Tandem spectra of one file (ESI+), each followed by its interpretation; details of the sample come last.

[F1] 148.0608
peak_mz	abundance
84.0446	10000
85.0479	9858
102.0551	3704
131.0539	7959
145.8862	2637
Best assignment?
Likely formula C5H9NO4 ([M+H]+, ion C5H10NO4+). Some main peaks are unassigned, so the spectrum may be mixed. The spectrum may be mixed. RT = 9.1 min Energy setting: 40.

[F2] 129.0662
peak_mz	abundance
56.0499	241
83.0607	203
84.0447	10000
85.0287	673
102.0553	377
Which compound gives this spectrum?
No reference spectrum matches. Formula: undetermined. Mass differences fit CH3NO to 84.0447. By mass alone: 85.0287 C4H5O2+, 84.0447 C4H6NO+. RT = 9.1 min Energy setting: 40.

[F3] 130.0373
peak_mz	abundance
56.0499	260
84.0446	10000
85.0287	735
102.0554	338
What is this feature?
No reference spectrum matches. Formula: undetermined. By mass alone: 85.0287 C4H5O2+, 84.0446 C4H6NO+. The spectrum may be mixed. RT = 9.1 min Energy setting: 40.

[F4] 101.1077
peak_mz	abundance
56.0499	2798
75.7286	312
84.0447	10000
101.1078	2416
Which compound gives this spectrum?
Likely formula C5H12N2 ([M+H]+, ion C5H13N2+). Some main peaks are unassigned, so the spectrum may be mixed. The spectrum may be mixed. RT = 9.2 min Energy setting: 40.

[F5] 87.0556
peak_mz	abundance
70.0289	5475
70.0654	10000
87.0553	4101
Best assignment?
Likely formula C3H6N2O ([M+H]+, ion C3H7N2O+). RT = 9.2 min Energy setting: 40.

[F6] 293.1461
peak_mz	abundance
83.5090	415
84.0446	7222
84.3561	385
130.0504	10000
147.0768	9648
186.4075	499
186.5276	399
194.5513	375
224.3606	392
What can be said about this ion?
Composition C10H21N4O6+; not identified further. Class: Carboxylic acids and derivatives. RT = 9.2 min Energy setting: 40.
Peak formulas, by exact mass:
  84.0446 C4H6NO+
  130.0504 C5H8NO3+ (C5H13N3O3 lost)
  147.0768 C5H11N2O3+ (C5H10N2O3 lost)

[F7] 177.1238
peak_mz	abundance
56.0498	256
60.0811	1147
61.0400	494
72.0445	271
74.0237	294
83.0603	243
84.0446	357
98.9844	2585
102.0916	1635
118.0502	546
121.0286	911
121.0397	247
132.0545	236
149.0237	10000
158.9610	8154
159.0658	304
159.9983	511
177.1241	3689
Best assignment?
Tentative composition C7H17N2O3+. The call may need more than this one scan. Some main peaks are unassigned, so the spectrum may be mixed. The spectrum may be mixed. RT = 9.2 min Energy setting: 40.

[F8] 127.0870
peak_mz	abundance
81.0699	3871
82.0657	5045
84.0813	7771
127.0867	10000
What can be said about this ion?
Likely formula C6H10N2O ([M+H]+, ion C6H11N2O+). RT = 9.2 min Energy setting: 40.
Peak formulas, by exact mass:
  82.0657 C5H8N+ (CH3NO lost)
  84.0813 C5H10N+ (HNCO lost)
  127.0867 C6H11N2O+ (precursor)

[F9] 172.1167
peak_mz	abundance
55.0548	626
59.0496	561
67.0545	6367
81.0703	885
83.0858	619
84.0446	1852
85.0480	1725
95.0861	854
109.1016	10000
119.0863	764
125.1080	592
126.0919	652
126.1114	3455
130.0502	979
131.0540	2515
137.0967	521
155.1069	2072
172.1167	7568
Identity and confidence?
Tentative composition C9H18NS+. The spectrum may be mixed. RT = 9.2 min Energy setting: 40.
Peak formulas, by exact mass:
  55.0548 C4H7+ (C5H11NS lost)
  67.0545 C5H7+ (C4H11NS lost)
  81.0703 C6H9+ (C3H9NS lost)
  83.0858 C6H11+ (C3H7NS lost)
  95.0861 C7H11+ (C2H7NS lost)
  109.1016 C8H13+ (CH5NS lost)
  172.1167 C9H18NS+ (precursor)

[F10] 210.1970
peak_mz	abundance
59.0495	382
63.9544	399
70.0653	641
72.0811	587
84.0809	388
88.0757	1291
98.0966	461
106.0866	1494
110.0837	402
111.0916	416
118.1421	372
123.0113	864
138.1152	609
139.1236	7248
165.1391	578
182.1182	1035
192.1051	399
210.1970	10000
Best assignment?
Tentative composition C12H24N3+. RT = 9.3 min Energy setting: 40.
Peak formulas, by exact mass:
  70.0653 C4H8N+ (C8H16N2 lost)
  72.0811 C4H10N+ (C8H14N2 lost)
  84.0809 C5H10N+ (C7H14N2 lost)
  98.0966 C6H12N+ (C6H12N2 lost)
  111.0916 C6H11N2+ (C6H13N lost)
  139.1236 C8H15N2+ (C4H9N lost)
  165.1391 C10H17N2+ (C2H7N lost)
  210.1970 C12H24N3+ (precursor)

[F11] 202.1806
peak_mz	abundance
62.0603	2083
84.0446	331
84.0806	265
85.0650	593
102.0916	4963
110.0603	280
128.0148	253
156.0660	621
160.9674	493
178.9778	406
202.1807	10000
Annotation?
Tentatively 4-Hydroxy-1-(2-hydroxyethyl)-2,2,6,6-tetramethylpiperidine, CC1(C)CC(O)CC(C)(C)N1CCO or a related isomer (C11H23NO2, [M+H]+). Class: Piperidines. RT = 9.3 min Energy setting: 40.
Ranked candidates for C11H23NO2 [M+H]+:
  4-Hydroxy-1-(2-hydroxyethyl)-2,2,6,6-tetramethylpiperidine, CC1(C)CC(O)CC(C)(C)N1CCO (38%)
  1-(2-hydroxyethyl)-2,2,5,6-tetramethylpiperidin-4-ol, CC1C(O)CC(C)(C)N(CCO)C1C (4%)
  1-(2-hydroxyethyl)-2,2,5,5-tetramethylpiperidin-4-ol, CC1(C)CN(CCO)C(C)(C)CC1O (4%)
  none of these (54%)
Peak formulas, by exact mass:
  62.0603 C2H8NO+ (C9H16O lost)
  84.0446 C4H6NO+ (C7H18O lost)
  84.0806 C5H10N+ (C6H14O2 lost)
  85.0650 C5H9O+ (C6H15NO lost)
  102.0916 C5H12NO+ (C6H12O lost)
  202.1807 C11H24NO2+ (precursor)

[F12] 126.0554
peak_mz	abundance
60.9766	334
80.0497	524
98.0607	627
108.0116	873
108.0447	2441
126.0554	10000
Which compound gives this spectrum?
Likely formula C6H7NO2 ([M+H]+, ion C6H8NO2+). RT = 9.3 min Energy setting: 40.
Ranked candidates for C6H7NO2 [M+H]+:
  4-hydroxy-3-azabicyclo[3.2.0]hept-6-en-2-one, O=C1NC(O)C2C=CC12 (6%)
  2-hydroxy-4-azaspiro[2.4]hept-6-en-5-one, O=C1C=CC2(CC2O)N1 (4%)
  2-oxo-3,4-dihydro-1H-pyridine-3-carbaldehyde, O=CC1CC=CNC1=O (3%)
  none of these (87%)
Peak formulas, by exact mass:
  80.0497 C5H6N+ (CH2O2 lost)
  98.0607 C5H8NO+ (CO lost)
  108.0447 C6H6NO+ (H2O lost)
  126.0554 C6H8NO2+ (precursor)

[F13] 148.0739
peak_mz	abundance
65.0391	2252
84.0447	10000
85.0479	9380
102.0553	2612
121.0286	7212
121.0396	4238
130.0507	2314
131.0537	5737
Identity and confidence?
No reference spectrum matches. Formula: undetermined. By mass alone: 102.0553 C4H8NO2+, 84.0447 C4H6NO+, 65.0391 C5H5+. The spectrum may be mixed. RT = 9.3 min Energy setting: 40.

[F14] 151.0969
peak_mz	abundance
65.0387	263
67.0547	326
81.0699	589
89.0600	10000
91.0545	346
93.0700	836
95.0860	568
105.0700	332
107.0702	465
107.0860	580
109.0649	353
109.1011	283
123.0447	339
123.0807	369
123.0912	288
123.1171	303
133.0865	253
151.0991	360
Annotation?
Tentatively Triethylene glycol, OCCOCCOCCO or a related isomer (C6H14O4, [M+H]+). Class: Organooxygen compounds. RT = 9.4 min Energy setting: 40.
Ranked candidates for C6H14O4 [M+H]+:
  Triethylene glycol, OCCOCCOCCO (46%)
  none of these (54%)
Peak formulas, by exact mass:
  89.0600 C4H9O2+ (C2H6O2 lost)
  107.0702 C4H11O3+ (C2H4O lost)

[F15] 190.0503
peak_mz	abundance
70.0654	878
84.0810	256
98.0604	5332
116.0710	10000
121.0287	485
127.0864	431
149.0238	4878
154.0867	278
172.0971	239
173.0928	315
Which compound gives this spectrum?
Tentative composition C10H8NO3+. The spectrum may be mixed. RT = 9.4 min Energy setting: 40.

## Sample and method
MS platform: Thermo Q Exactive HF-X Orbitrap
Run type: pooled QC
Method: positive ion data-dependent MS/MS
Sample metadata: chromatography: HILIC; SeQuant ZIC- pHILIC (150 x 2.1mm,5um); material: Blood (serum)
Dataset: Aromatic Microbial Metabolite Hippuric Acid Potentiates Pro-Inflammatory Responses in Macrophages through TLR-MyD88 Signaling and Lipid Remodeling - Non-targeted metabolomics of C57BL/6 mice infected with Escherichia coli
